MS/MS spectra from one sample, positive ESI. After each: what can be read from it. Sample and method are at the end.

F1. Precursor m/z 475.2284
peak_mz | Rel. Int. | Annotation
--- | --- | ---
70.065 | 553 | C4H8N+
171.079 | 2245 | C12H11O+
183.149 | 558 | C10H19N2O+
219.083 | 1533 | C13H15OS+
229.157 | 10000 | 
230.161 | 787 | 
Annotation: Ion formula C20H35N4O7S+; adduct and structure open. This scan alone may not settle the call. RT 2.4 min.

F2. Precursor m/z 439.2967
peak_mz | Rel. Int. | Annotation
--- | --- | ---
70.067 | 1754 | C4H8N+
81.058 | 751 | 
86.093 | 626 | 
98.023 | 773 | C4H4NO2+
116.076 | 1023 | 
126.059 | 668 | 
146.055 | 626 | C4H8N3O3+
153.101 | 584 | C8H13N2O+
176.116 | 751 | 
181.133 | 647 | C10H17N2O+
183.150 | 4592 | C10H19N2O+
185.083 | 751 | 
185.161 | 584 | 
189.094 | 751 | 
197.166 | 835 | C11H21N2O+
210.123 | 626 | C10H16N3O2+
211.145 | 2588 | C11H19N2O2+
212.143 | 668 | C15H18N+
213.134 | 626 | C9H17N4O2+
223.172 | 793 | C14H23O2+
227.109 | 856 | C15H15O2+
229.156 | 10000 | C11H21N2O3+
230.042 | 751 | 
230.158 | 1920 | 
244.161 | 773 | 
250.099 | 751 | 
260.164 | 647 | C16H22NO2+ loss of C6H17N3O3
291.142 | 647 | 
318.120 | 731 | 
322.146 | 731 | 
323.165 | 710 | 
324.236 | 981 | 
326.209 | 5117 | 
327.226 | 2004 | C17H31N2O4+ loss of C5H8N2O
348.151 | 773 | 
387.149 | 626 | 
Annotation: Likely formula C22H38N4O5 ([M+H]+, ion C22H39N4O5+). This scan alone may not settle the call. RT 2.4 min.
Structure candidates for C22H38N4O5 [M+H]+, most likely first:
CCC(C)C(N)C(=O)N1CCCC1C(=O)NC(CC(C)C)C(=O)N1CCCC1C(=O)O (in silico), p=0.05
CC(C)CC(N)C(=O)N1CCCC1C(=O)NC(CC(C)C)C(=O)N1CCCC1C(=O)O (in silico), p=0.04
CCC(C)C(NC(=O)C1CCCN1C(=O)C(N)CC(C)C)C(=O)N1CCCC1C(=O)O (in silico), p=0.03
other, p=0.88

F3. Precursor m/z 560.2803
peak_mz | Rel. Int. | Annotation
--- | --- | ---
120.082 | 922 | C8H10N+
141.102 | 1548 | C7H13N2O+
169.097 | 2424 | C8H13N2O2+
170.103 | 503 | 
185.165 | 888 | C10H21N2O+
213.159 | 402 | C11H21N2O2+
217.133 | 486 | C13H17N2O+
245.117 | 10000 | C15H17O3+
246.120 | 1223 | 
263.143 | 516 | C19H19O+
316.166 | 762 | 
360.192 | 486 | 
392.185 | 592 | 
Annotation: Likely CC(N)C(=O)N1CCCC1C(=O)NC(Cc1ccccc1)C(=O)N1CCCC1C(=O)NC(CCC(=O)O)C(=O)O or a close isomer (C27H37N5O8, [M+H]+). RT 2.4 min.
Structure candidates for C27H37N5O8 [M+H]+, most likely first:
CC(N)C(=O)N1CCCC1C(=O)NC(Cc1ccccc1)C(=O)N1CCCC1C(=O)NC(CCC(=O)O)C(=O)O, p=0.73
other, p=0.27

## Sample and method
Sample origin: Pseudomonas aeruginosa
MS platform: microTOF LC
Study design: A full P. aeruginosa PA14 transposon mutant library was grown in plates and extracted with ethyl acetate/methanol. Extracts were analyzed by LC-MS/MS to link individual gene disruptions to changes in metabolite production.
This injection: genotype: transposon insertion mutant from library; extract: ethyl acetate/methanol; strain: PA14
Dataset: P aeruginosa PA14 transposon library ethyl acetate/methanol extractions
